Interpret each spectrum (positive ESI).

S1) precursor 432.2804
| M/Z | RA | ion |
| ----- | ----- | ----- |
| 415.253 | 11 | C18H39O10+ (NH3 lost) |
| 177.112 | 15 | C8H17O4+ (*CCOCCOCCOCCO) |
| 133.086 | 59 | C6H13O3+ (*CCOCCOCCO) |
| 89.060 | 100 | C4H9O2+ (*CCOCCO) |
| 87.044 | 6 | C4H7O2+ |
Interpretation: Likely Nonaethylene glycol, OCCOCCOCCOCCOCCOCCOCCOCCOCCO (C18H38O10, [M+NH4]+). Estimated probability 0.88. Eluted at 157 s.
Candidates for C18H38O10 [M+NH4]+, with the chance of each: Nonaethylene glycol, OCCOCCOCCOCCOCCOCCOCCOCCOCCO 0.88; something else 0.12

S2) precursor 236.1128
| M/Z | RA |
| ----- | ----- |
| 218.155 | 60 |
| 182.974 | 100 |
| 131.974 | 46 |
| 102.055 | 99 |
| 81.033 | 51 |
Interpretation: Tentative composition C9H18NO6+. A better scan would help confirm this. Eluted at 179 s.

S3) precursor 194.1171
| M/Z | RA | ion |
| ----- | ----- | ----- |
| 194.117 | 100 | C11H16NO2+ precursor |
| 135.044 | 59 | C8H7O2+ (C3H9N lost) |
| 107.049 | 4 | C7H7O+ (C4H9NO lost) |
| 71.952 | 4 |  |
| 58.066 | 18 | C3H8N+ |
Interpretation: Ion C11H16NO2+, likely [M]+ of C11H16NO2; structure open. Estimated probability 0.80. Eluted at 159 s.
Candidates for C11H16NO2 [M]+, with the chance of each: (4-carboxyphenyl)methyl-trimethylazanium, C[N+](C)(C)Cc1ccc(C(=O)O)cc1 0.48; (3-carboxyphenyl)methyl-trimethylazanium, C[N+](C)(C)Cc1cccc(C(=O)O)c1 0.03; something else 0.49

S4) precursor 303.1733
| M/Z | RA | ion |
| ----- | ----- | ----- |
| 303.173 | 97 | C14H27N2O3S+ precursor |
| 292.995 | 5 |  |
| 286.146 | 38 |  |
| 258.152 | 27 | C13H24NO2S+ (CH3NO lost) |
| 257.168 | 17 | C13H25N2OS+ (CH2O2 lost) |
| 240.141 | 60 | C13H22NOS+ (CH5NO2 lost) |
| 223.115 | 9 | C13H19OS+ (CH8N2O2 lost) |
| 182.154 | 100 | C11H20NO+ |
| 163.112 | 21 | C11H15O+ |
| 137.042 | 7 | C8H9S+ |
| 121.101 | 5 | C9H13+ |
| 105.070 | 5 | C8H9+ |
| 97.010 | 9 | C5H5S+ |
| 67.055 | 5 | C5H7+ |
Interpretation: Tentative composition C14H27N2O3S+. Estimated probability 0.77. Eluted at 184 s.

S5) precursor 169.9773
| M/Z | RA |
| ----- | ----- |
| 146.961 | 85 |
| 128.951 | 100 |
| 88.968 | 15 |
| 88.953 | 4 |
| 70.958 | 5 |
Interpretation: Likely inorganic or metal-containing ion. Estimated probability 0.80. Eluted at 174 s.

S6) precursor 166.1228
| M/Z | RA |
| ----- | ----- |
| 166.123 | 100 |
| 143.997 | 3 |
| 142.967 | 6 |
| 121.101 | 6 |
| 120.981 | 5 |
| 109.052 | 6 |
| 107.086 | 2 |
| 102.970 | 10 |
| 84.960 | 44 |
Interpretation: Tentative composition C10H16NO+. Eluted at 156 s.

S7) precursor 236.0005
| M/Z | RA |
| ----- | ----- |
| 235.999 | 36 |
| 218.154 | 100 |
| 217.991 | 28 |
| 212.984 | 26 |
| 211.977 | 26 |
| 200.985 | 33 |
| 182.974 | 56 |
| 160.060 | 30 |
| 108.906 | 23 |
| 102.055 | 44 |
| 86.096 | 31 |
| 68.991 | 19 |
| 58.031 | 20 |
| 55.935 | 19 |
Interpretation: Losses from the precursor: H2O to 217.991. Eluted at 178 s.

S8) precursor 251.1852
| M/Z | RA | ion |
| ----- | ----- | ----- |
| 117.091 | 24 | C6H13O2+ |
| 82.046 | 5 |  |
| 71.079 | 6 |  |
| 65.040 | 6 |  |
| 59.050 | 100 | C3H7O+ |
Interpretation: [M+H]+ of C12H26O5; best candidate, uncertain: Tetrapropylene glycol, CC(O)COC(C)COC(C)COC(C)CO. Estimated probability 0.66. Eluted at 173 s.
Candidates for C12H26O5 [M+H]+, with the chance of each: Tetrapropylene glycol, CC(O)COC(C)COC(C)COC(C)CO 0.66; CC(O)COC(C)COCC(C)OCC(C)O 0.06; something else 0.28

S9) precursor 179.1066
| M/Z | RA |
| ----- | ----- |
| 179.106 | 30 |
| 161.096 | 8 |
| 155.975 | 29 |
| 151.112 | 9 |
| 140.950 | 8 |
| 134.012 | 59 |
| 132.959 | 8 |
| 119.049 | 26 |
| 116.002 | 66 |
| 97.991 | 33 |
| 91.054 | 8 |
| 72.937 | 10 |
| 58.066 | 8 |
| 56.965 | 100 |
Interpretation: Tentative composition C11H15O2+. The call may need more than this one scan. Much of the strong signal is not assigned to this ion. Eluted at 179 s.

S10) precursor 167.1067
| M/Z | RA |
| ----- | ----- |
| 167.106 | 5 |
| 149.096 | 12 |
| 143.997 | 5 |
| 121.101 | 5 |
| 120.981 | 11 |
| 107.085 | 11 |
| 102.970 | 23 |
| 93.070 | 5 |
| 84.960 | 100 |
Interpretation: Tentative composition C10H15O2+. Much of the strong signal is not assigned to this ion. Eluted at 174 s.

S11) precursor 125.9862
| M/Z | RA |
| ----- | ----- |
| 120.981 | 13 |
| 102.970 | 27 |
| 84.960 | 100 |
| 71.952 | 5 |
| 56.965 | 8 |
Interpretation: Likely calcium adduct ion: CaC3H4NO2+. Estimated probability 0.65. Eluted at 175 s.

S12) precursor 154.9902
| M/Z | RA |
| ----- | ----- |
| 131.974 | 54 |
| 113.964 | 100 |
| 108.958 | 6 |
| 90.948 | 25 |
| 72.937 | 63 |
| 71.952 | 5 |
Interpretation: Likely inorganic or metal-containing ion. Estimated probability 0.80. Eluted at 173 s.

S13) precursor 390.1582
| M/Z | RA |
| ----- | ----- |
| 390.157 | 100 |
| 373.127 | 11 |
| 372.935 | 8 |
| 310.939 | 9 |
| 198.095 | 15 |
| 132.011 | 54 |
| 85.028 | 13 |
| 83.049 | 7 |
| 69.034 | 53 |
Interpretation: Low-mass fragments fit 85.028 C4H5O2+, 83.049 C5H7O+, 69.034 C4H5O+. Formula candidates: C17H28NO7S+ (73% of fragment height). Eluted at 167 s.

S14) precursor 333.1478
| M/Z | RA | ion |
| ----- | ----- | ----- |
| 333.148 | 100 | C14H25N2O5S+ precursor |
| 298.110 | 25 | C14H20NO4S+ (H2O + NH3 lost) |
| 240.105 | 20 | C12H18NO2S+ (C2H7NO3 lost) |
| 230.140 | 41 | C14H18N2O+• |
| 230.119 | 36 |  |
| 212.110 | 66 | C11H18NOS+ |
| 184.133 | 20 | C10H18NO2+ |
| 172.133 | 19 | C9H18NO2+ |
| 169.068 | 25 | C9H13OS+ |
| 154.123 | 21 | C9H16NO+ |
| 137.096 | 39 | C9H13O+ |
| 116.016 | 20 | C4H6NOS+ |
| 97.010 | 17 | C5H5S+ |
| 86.006 | 21 | C3H4NS+ |
Interpretation: Ion C14H25N2O5S+, likely [M+H]+ of C14H24N2O5S; structure open. Estimated probability 0.89. Eluted at 184 s.
Candidates for C14H24N2O5S [M+H]+, with the chance of each: O=C(O)CCCCCCCC1NC(C(=O)NCC(=O)O)CS1 (in silico) 0.17; something else 0.83

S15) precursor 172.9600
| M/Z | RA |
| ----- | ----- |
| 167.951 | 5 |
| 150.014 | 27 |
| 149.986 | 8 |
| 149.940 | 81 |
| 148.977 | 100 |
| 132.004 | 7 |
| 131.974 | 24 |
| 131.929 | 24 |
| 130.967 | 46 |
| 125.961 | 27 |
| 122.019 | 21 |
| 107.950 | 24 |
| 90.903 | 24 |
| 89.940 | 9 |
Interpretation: Likely inorganic or metal-containing ion. Estimated probability 0.80. Eluted at 183 s.

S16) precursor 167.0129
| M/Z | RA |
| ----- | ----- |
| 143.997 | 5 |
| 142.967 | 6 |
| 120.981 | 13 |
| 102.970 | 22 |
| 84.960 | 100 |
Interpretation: Likely inorganic or metal-containing ion. Estimated probability 0.80. Eluted at 179 s.

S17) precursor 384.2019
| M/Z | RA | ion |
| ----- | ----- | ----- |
| 384.201 | 71 | C19H30NO7+ precursor |
| 220.133 | 100 | C13H18NO2+ |
| 211.002 | 5 |  |
| 192.139 | 6 | C12H18NO+ |
| 97.935 | 5 |  |
Interpretation: Tentative composition C19H30NO7+. A better scan would help confirm this. Estimated probability 0.86. Eluted at 156 s.

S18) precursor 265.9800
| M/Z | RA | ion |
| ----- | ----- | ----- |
| 265.981 | 27 | C11H9BrNO2+ precursor |
| 223.970 | 100 | C9H7BrNO+ (C2H2O lost) |
| 195.976 | 6 | C8H7BrN+ (C3H2O2 lost) |
| 143.073 | 23 | C10H9N+• |
| 117.057 | 36 | C8H7N+• |
Interpretation: Ion C11H9BrNO2+, likely [M+H]+ of C11H8BrNO2; structure open. Estimated probability 0.72. Eluted at 165 s.

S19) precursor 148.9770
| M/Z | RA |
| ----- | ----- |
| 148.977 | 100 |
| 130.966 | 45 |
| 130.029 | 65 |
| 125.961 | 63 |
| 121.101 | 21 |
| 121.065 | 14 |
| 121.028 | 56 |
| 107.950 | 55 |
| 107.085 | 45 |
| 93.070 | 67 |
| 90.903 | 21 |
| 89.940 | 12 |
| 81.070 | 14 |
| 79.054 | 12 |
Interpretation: Likely inorganic or metal-containing ion. Estimated probability 0.80. Eluted at 171 s.

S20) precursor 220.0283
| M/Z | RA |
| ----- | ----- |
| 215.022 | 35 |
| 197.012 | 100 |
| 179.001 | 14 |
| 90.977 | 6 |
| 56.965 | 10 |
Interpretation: Likely metal adduct ion. Estimated probability 0.87. Eluted at 178 s.

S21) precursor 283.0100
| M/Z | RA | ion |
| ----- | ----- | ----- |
| 265.981 | 84 | C11H9BrNO2+ (NH3 lost) |
| 223.970 | 100 | C9H7BrNO+ (C2H5NO lost) |
| 143.073 | 8 |  |
| 117.057 | 11 | C8H7N+• |
| 67.064 | 4 |  |
Interpretation: Tentative composition C11H12BrN2O2+. Estimated probability 0.80. Eluted at 164 s.

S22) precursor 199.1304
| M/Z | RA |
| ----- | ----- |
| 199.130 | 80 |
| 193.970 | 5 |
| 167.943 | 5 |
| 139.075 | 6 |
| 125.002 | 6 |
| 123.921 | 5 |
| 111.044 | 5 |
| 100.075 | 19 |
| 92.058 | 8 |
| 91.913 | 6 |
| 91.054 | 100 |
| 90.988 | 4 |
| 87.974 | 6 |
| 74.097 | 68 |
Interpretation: Tentative composition C14H16N+. What was isolated is the M+1 isotope of that ion. Estimated probability 0.73. Eluted at 165 s.

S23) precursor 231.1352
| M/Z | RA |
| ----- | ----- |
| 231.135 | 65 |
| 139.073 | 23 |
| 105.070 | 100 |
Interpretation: [M+H]+ of C11H14N6; best candidate, uncertain: 2-N-[(2-methylphenyl)methyl]-1,3,5-triazine-2,4,6-triamine, Cc1ccccc1CNc1nc(N)nc(N)n1. Class: Benzene and substituted derivatives. Estimated probability 0.51. Eluted at 159 s.
Candidates for C11H14N6 [M+H]+, with the chance of each: 2-N-[(2-methylphenyl)methyl]-1,3,5-triazine-2,4,6-triamine, Cc1ccccc1CNc1nc(N)nc(N)n1 0.51; 2-N-[(4-methylphenyl)methyl]-1,3,5-triazine-2,4,6-triamine, Cc1ccc(CNc2nc(N)nc(N)n2)cc1 0.04; something else 0.45

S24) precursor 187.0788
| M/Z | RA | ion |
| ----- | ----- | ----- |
| 146.060 | 25 |  |
| 144.080 | 5 |  |
| 115.057 | 6 | C6H11S+ (C3H4O2 lost) |
| 88.021 | 23 |  |
| 81.070 | 100 | C6H9+ |
| 79.054 | 14 | C6H7+ |
| 73.011 | 32 | C3H5S+ |
| 69.070 | 4 | C5H9+ |
| 61.011 | 10 | C2H5S+ |
| 58.995 | 11 | C2H3S+ |
| 55.055 | 16 | C4H7+ |
| 55.018 | 4 | C3H3O+ |
Interpretation: Tentative composition C9H15O2S+. Estimated probability 0.69. Eluted at 172 s.

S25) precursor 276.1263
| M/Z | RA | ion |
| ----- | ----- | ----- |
| 276.126 | 100 | C12H22NO4S+ precursor |
| 259.099 | 15 |  |
| 258.116 | 26 | C12H20NO3S+ (H2O lost) |
| 230.121 | 37 | C11H20NO2S+ (CH2O2 lost) |
| 212.110 | 55 | C11H18NOS+ (CH2O2 + H2O lost) |
| 195.084 | 17 | C11H15OS+ (CH7NO3 lost) |
| 172.133 | 16 | C9H18NO2+ |
| 154.123 | 35 | C9H16NO+ |
| 132.011 | 37 | C4H6NO2S+ |
| 109.101 | 21 | C8H13+ |
| 97.011 | 30 | C5H5S+ |
| 93.070 | 22 | C7H9+ |
| 86.006 | 22 | C3H4NS+ |
| 76.022 | 13 | C2H6NS+ |
Interpretation: [M+H]+ of C12H21NO4S; best candidate, uncertain: 2-(7-carboxyheptyl)-1,3-thiazolidine-4-carboxylic acid, O=C(O)CCCCCCCC1NC(C(=O)O)CS1. Estimated probability 0.68. Eluted at 169 s.
Candidates for C12H21NO4S [M+H]+, with the chance of each: 2-(7-carboxyheptyl)-1,3-thiazolidine-4-carboxylic acid, O=C(O)CCCCCCCC1NC(C(=O)O)CS1 0.68; something else 0.32

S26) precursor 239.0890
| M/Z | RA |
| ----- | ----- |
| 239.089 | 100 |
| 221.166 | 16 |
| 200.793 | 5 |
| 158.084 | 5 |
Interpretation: Tentative composition C10H16NaO5+. This ion alone may not settle the call. Eluted at 165 s.

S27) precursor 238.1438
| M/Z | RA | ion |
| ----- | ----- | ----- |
| 238.143 | 90 | C13H20NO3+ precursor |
| 220.133 | 100 | C13H18NO2+ (H2O lost) |
| 192.138 | 15 | C12H18NO+ (CH2O2 lost) |
Interpretation: Ion C13H20NO3+, likely [M+H]+ of C13H19NO3; structure open. Estimated probability 0.81. Eluted at 159 s.

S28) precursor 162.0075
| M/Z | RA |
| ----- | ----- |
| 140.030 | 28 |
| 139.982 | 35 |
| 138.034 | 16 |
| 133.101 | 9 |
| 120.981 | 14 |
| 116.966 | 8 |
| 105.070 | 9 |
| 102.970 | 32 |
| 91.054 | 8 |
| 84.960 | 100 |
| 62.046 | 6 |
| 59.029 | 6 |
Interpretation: Likely inorganic or metal-containing ion. Estimated probability 0.80. Eluted at 167 s.

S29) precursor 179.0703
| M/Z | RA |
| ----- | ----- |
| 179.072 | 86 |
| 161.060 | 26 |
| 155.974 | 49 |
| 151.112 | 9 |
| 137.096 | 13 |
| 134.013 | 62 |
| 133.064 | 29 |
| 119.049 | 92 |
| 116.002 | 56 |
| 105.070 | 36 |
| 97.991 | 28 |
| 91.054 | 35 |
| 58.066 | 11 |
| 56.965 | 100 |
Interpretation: Losses from the precursor: C2H7N to 134.013, CH2O2 to 133.064, C2H4O2 to 119.049, C2H2O3 to 105.070. Low-mass fragments fit 105.070 C8H9+, 91.054 C7H7+, 58.066 C3H8N+. Often a marker: 91.054 (benzyl or tropylium); isomers are possible. Eluted at 181 s.

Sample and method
Organism: Homo sapiens
Acquired on: Q Exactive
Time: Visit1
Clinical group: sleep deprivation
Material: blood plasma
Extract: methanol-water (4:1)
Method: C18 positive mode Q Exactive
Sampling clock time: 5:20
Dataset: ONR Primary - Human-Plasma
Accession: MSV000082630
